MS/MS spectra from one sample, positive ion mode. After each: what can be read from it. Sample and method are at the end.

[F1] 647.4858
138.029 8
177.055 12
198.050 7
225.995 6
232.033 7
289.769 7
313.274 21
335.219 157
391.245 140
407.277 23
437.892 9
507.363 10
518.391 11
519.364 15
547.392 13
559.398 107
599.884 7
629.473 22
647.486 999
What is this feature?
C37H68NaO7+; most likely C37H68O7 as [M+Na]+. No structure assigned. Confidence 0.73. RT 8.3 min.
Assigned peaks: m/z 177.055 C10H9O3+ | m/z 313.274 C19H37O3+ | m/z 335.219 C18H32NaO4+ | m/z 391.245 C21H36NaO5+ | m/z 407.277 C22H40NaO5+ | m/z 519.364 C29H52NaO6+ | m/z 559.398 C32H56NaO6+ (C5H12O lost) | m/z 629.473 C37H66NaO6+ (H2O lost) | m/z 647.486 precursor

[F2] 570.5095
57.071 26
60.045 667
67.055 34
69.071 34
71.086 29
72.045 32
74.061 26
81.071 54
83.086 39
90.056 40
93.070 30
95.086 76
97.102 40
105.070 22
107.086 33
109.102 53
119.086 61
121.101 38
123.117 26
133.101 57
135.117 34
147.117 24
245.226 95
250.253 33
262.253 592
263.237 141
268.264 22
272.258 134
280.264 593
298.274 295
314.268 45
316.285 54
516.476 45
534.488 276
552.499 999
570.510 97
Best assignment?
C34H68NO5+; most likely C34H67NO5 as [M+H]+. No structure assigned. Confidence 1.00. RT 8.4 min.
Assigned peaks: m/z 60.045 C2H6NO+ | m/z 81.071 C6H9+ | m/z 90.056 C3H8NO2+ | m/z 95.086 C7H11+ | m/z 97.102 C7H13+ | m/z 109.102 C8H13+ | m/z 119.086 C9H11+ | m/z 133.101 C10H13+ | m/z 245.226 C18H29+ | m/z 262.253 C18H32N+ | m/z 263.237 C18H31O+ | m/z 272.258 C16H34NO2+ | m/z 280.264 C18H34NO+ | m/z 298.274 C18H36NO2+ | m/z 314.268 C18H36NO3+ | m/z 316.285 C18H38NO3+ | m/z 534.488 C34H64NO3+ (2 H2O lost) | m/z 552.499 C34H66NO4+ (H2O lost) | m/z 570.510 precursor

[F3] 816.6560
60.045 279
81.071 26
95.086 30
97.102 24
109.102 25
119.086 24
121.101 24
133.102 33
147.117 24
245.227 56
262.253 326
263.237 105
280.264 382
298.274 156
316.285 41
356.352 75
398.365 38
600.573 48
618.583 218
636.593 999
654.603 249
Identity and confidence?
A weak lead: HexCer 40:1;O4, C46H89NO10, [M+H]+. Confidence 0.68. RT 8.4 min.
Assigned peaks: m/z 60.045 C2H6NO+ | m/z 245.227 C18H29+ | m/z 262.253 C18H32N+ | m/z 263.237 C18H31O+ | m/z 280.264 C18H34NO+ | m/z 298.274 C18H36NO2+ | m/z 316.285 C18H38NO3+ | m/z 356.352 C22H46NO2+ | m/z 618.583 C40H76NO3+ | m/z 636.593 C40H78NO4+ | m/z 654.603 C40H80NO5+

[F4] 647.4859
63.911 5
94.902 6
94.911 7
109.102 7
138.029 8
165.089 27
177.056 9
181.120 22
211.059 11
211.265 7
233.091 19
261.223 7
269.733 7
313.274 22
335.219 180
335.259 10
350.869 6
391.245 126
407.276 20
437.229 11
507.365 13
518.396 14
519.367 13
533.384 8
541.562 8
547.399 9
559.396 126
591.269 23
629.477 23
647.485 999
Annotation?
Ion formula probably C37H68NaO7+. Confidence 0.51. RT 8.4 min.
Assigned peaks: m/z 165.089 C8H14NaO2+ | m/z 177.056 C10H9O3+ | m/z 181.120 C9H18NaO2+ | m/z 211.059 C8H12NaO5+ | m/z 261.223 C18H29O+ | m/z 313.274 C19H37O3+ | m/z 335.219 C18H32NaO4+ | m/z 335.259 C21H35O3+ | m/z 391.245 C21H36NaO5+ | m/z 407.276 C22H40NaO5+ | m/z 507.365 C28H52NaO6+ | m/z 519.367 C29H52NaO6+ | m/z 533.384 C30H54NaO6+ | m/z 547.399 C31H56NaO6+ | m/z 559.396 C32H56NaO6+ (C5H12O lost) | m/z 629.477 C37H66NaO6+ (H2O lost) | m/z 647.485 precursor

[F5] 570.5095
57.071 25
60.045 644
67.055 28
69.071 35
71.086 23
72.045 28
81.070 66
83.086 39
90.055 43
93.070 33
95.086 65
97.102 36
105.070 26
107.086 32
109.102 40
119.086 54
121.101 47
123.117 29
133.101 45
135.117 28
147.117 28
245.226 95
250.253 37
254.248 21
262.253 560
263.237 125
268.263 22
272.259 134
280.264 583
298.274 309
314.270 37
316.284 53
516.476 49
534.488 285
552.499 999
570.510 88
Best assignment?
C34H68NO5+; most likely C34H67NO5 as [M+H]+. No structure assigned. Confidence 1.00. RT 8.4 min.
Assigned peaks: m/z 60.045 C2H6NO+ | m/z 81.070 C6H9+ | m/z 90.055 C3H8NO2+ | m/z 95.086 C7H11+ | m/z 109.102 C8H13+ | m/z 119.086 C9H11+ | m/z 121.101 C9H13+ | m/z 133.101 C10H13+ | m/z 245.226 C18H29+ | m/z 262.253 C18H32N+ | m/z 263.237 C18H31O+ | m/z 272.259 C16H34NO2+ | m/z 280.264 C18H34NO+ | m/z 298.274 C18H36NO2+ | m/z 316.284 C18H38NO3+ | m/z 516.476 C34H62NO2+ (3 H2O lost) | m/z 534.488 C34H64NO3+ (2 H2O lost) | m/z 552.499 C34H66NO4+ (H2O lost) | m/z 570.510 precursor

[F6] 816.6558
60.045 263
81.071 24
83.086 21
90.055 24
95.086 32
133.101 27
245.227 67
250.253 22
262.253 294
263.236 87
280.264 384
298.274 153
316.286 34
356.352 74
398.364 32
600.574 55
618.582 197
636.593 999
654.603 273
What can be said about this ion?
A weak lead: HexCer 40:1;O4, C46H89NO10, [M+H]+. Confidence 0.67. RT 8.4 min.
Assigned peaks: m/z 60.045 C2H6NO+ | m/z 245.227 C18H29+ | m/z 262.253 C18H32N+ | m/z 263.236 C18H31O+ | m/z 280.264 C18H34NO+ | m/z 298.274 C18H36NO2+ | m/z 356.352 C22H46NO2+ | m/z 618.582 C40H76NO3+ | m/z 636.593 C40H78NO4+ | m/z 654.603 C40H80NO5+

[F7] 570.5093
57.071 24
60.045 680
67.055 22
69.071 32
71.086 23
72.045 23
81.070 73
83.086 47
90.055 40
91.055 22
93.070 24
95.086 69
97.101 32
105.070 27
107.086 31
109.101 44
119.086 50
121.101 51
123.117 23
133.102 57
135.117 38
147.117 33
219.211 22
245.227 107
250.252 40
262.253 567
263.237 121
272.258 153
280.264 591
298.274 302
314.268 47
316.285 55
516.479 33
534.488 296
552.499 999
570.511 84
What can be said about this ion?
C34H68NO5+; most likely C34H67NO5 as [M+H]+. No structure assigned. Confidence 1.00. RT 8.4 min.
Assigned peaks: m/z 60.045 C2H6NO+ | m/z 81.070 C6H9+ | m/z 83.086 C6H11+ | m/z 95.086 C7H11+ | m/z 109.101 C8H13+ | m/z 119.086 C9H11+ | m/z 121.101 C9H13+ | m/z 133.102 C10H13+ | m/z 245.227 C18H29+ | m/z 250.252 C17H32N+ | m/z 262.253 C18H32N+ | m/z 263.237 C18H31O+ | m/z 272.258 C16H34NO2+ | m/z 280.264 C18H34NO+ | m/z 298.274 C18H36NO2+ | m/z 314.268 C18H36NO3+ | m/z 316.285 C18H38NO3+ | m/z 534.488 C34H64NO3+ (2 H2O lost) | m/z 552.499 C34H66NO4+ (H2O lost) | m/z 570.511 precursor

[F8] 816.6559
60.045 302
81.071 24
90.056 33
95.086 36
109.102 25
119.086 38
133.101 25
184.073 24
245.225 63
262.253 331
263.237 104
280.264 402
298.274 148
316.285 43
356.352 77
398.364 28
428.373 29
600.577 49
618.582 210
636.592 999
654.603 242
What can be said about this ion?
A weak lead: HexCer 40:1;O4, C46H89NO10, [M+H]+. Confidence 0.67. RT 8.4 min.
Assigned peaks: m/z 60.045 C2H6NO+ | m/z 245.225 C18H29+ | m/z 262.253 C18H32N+ | m/z 263.237 C18H31O+ | m/z 280.264 C18H34NO+ | m/z 298.274 C18H36NO2+ | m/z 316.285 C18H38NO3+ | m/z 356.352 C22H46NO2+ | m/z 618.582 C40H76NO3+ | m/z 636.592 C40H78NO4+ | m/z 654.603 C40H80NO5+

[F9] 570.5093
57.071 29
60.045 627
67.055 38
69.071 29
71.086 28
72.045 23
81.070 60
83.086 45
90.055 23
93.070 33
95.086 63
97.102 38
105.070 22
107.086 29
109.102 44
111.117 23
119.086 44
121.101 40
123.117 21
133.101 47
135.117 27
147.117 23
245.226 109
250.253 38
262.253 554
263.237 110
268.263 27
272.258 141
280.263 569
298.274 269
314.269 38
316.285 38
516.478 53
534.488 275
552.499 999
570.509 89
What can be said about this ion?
C34H68NO5+; most likely C34H67NO5 as [M+H]+. No structure assigned. Confidence 1.00. RT 8.4 min.
Assigned peaks: m/z 60.045 C2H6NO+ | m/z 81.070 C6H9+ | m/z 83.086 C6H11+ | m/z 95.086 C7H11+ | m/z 109.102 C8H13+ | m/z 119.086 C9H11+ | m/z 133.101 C10H13+ | m/z 245.226 C18H29+ | m/z 262.253 C18H32N+ | m/z 263.237 C18H31O+ | m/z 272.258 C16H34NO2+ | m/z 280.263 C18H34NO+ | m/z 298.274 C18H36NO2+ | m/z 516.478 C34H62NO2+ (3 H2O lost) | m/z 534.488 C34H64NO3+ (2 H2O lost) | m/z 552.499 C34H66NO4+ (H2O lost) | m/z 570.509 precursor

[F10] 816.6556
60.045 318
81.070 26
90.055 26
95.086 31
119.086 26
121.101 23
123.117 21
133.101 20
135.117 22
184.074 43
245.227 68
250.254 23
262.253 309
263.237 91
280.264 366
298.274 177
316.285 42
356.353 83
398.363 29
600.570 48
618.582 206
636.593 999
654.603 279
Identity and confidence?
A weak lead: HexCer 40:1;O4, C46H89NO10, [M+H]+. Confidence 0.67. RT 8.4 min.
Assigned peaks: m/z 60.045 C2H6NO+ | m/z 245.227 C18H29+ | m/z 262.253 C18H32N+ | m/z 263.237 C18H31O+ | m/z 280.264 C18H34NO+ | m/z 298.274 C18H36NO2+ | m/z 316.285 C18H38NO3+ | m/z 356.353 C22H46NO2+ | m/z 618.582 C40H76NO3+ | m/z 636.593 C40H78NO4+ | m/z 654.603 C40H80NO5+

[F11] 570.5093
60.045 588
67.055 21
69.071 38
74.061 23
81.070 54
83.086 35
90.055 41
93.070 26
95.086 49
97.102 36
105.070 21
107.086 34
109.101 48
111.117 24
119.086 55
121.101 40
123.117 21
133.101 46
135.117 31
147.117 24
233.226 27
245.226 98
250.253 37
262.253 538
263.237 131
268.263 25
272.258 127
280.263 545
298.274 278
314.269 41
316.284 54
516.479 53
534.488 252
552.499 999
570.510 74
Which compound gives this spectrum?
C34H68NO5+; most likely C34H67NO5 as [M+H]+. No structure assigned. Confidence 1.00. RT 8.4 min.
Assigned peaks: m/z 60.045 C2H6NO+ | m/z 81.070 C6H9+ | m/z 90.055 C3H8NO2+ | m/z 95.086 C7H11+ | m/z 109.101 C8H13+ | m/z 119.086 C9H11+ | m/z 133.101 C10H13+ | m/z 245.226 C18H29+ | m/z 262.253 C18H32N+ | m/z 263.237 C18H31O+ | m/z 272.258 C16H34NO2+ | m/z 280.263 C18H34NO+ | m/z 298.274 C18H36NO2+ | m/z 314.269 C18H36NO3+ | m/z 316.284 C18H38NO3+ | m/z 516.479 C34H62NO2+ (3 H2O lost) | m/z 534.488 C34H64NO3+ (2 H2O lost) | m/z 552.499 C34H66NO4+ (H2O lost) | m/z 570.510 precursor

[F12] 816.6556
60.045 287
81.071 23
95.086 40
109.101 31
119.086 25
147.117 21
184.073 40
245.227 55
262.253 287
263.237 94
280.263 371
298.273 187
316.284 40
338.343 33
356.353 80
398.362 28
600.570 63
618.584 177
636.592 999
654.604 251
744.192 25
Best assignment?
A weak lead: HexCer 40:1;O4, C46H89NO10, [M+H]+. Confidence 0.66. RT 8.4 min.
Assigned peaks: m/z 60.045 C2H6NO+ | m/z 245.227 C18H29+ | m/z 262.253 C18H32N+ | m/z 263.237 C18H31O+ | m/z 280.263 C18H34NO+ | m/z 298.273 C18H36NO2+ | m/z 356.353 C22H46NO2+ | m/z 618.584 C40H76NO3+ | m/z 636.592 C40H78NO4+ | m/z 654.604 C40H80NO5+

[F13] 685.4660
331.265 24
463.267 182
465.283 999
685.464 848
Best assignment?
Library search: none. Ranked ion formulas (unconfirmed): C39H66NaO8+ 0.23. RT 8.4 min.

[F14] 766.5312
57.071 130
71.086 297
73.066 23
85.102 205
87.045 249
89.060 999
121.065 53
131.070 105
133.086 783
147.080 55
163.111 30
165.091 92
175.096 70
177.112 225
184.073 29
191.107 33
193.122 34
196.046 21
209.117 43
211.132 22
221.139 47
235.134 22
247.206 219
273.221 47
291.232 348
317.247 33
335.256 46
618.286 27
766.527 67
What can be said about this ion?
[M+NH4]+ of C39H72O13; a weak lead is CCCCCCCCCc1ccc(OCCOCCOCCOCCOCCOCCOCCOCCOCCOCCOCCOCCO)cc1 or something close to it. Confidence 0.52. RT 8.5 min.
Assigned peaks: m/z 57.071 C4H9+ | m/z 71.086 C5H11+ | m/z 85.102 C6H13+ | m/z 87.045 C4H7O2+ | m/z 89.060 C4H9O2+ | m/z 121.065 C8H9O+ | m/z 131.070 C6H11O3+ | m/z 133.086 C6H13O3+ | m/z 147.080 C10H11O+ | m/z 165.091 C10H13O2+ | m/z 175.096 C8H15O4+ | m/z 177.112 C8H17O4+ | m/z 209.117 C12H17O3+ | m/z 221.139 C10H21O5+ | m/z 247.206 C17H27O+ | m/z 273.221 C19H29O+ | m/z 291.232 C19H31O2+ | m/z 766.527 precursor
Chance of each structure for C39H72O13 [M+NH4]+: CCCCCCCCCc1ccc(OCCOCCOCCOCCOCCOCCOCCOCCOCCOCCOCCOCCO)cc1 (0.33) | CCCCCCC(C)(C)c1ccc(OCCOCCOCCOCCOCCOCCOCCOCCOCCOCCOCCOCCO)cc1 (0.04) | not listed (0.63)

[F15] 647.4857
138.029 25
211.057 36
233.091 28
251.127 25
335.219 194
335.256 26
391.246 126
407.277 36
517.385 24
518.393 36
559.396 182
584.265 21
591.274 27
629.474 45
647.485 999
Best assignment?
C37H68NaO7+; most likely C37H68O7 as [M+Na]+. No structure assigned. Confidence 0.73. RT 8.5 min.
Assigned peaks: m/z 211.057 C8H12NaO5+ | m/z 335.219 C18H32NaO4+ | m/z 335.256 C19H36NaO3+ | m/z 391.246 C21H36NaO5+ | m/z 407.277 C22H40NaO5+ | m/z 517.385 C30H54NaO5+ | m/z 559.396 C32H56NaO6+ (C5H12O lost) | m/z 629.474 C37H66NaO6+ (H2O lost) | m/z 647.485 precursor

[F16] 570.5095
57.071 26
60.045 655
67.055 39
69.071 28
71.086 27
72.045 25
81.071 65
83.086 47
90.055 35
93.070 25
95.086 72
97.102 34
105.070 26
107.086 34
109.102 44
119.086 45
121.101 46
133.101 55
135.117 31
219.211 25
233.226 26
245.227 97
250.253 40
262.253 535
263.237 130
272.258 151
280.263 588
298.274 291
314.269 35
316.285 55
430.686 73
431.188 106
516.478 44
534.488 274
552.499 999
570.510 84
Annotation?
C34H68NO5+; most likely C34H67NO5 as [M+H]+. No structure assigned. Confidence 1.00. RT 8.5 min.
Assigned peaks: m/z 60.045 C2H6NO+ | m/z 81.071 C6H9+ | m/z 83.086 C6H11+ | m/z 95.086 C7H11+ | m/z 109.102 C8H13+ | m/z 119.086 C9H11+ | m/z 121.101 C9H13+ | m/z 133.101 C10H13+ | m/z 245.227 C18H29+ | m/z 250.253 C17H32N+ | m/z 262.253 C18H32N+ | m/z 263.237 C18H31O+ | m/z 272.258 C16H34NO2+ | m/z 280.263 C18H34NO+ | m/z 298.274 C18H36NO2+ | m/z 316.285 C18H38NO3+ | m/z 516.478 C34H62NO2+ (3 H2O lost) | m/z 534.488 C34H64NO3+ (2 H2O lost) | m/z 552.499 C34H66NO4+ (H2O lost) | m/z 570.510 precursor

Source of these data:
Organism or sample type: Cirsium pitcheri
MS platform: Orbitrap Fusion
Setting: botanical garden, adult live plants
Material: flower
Data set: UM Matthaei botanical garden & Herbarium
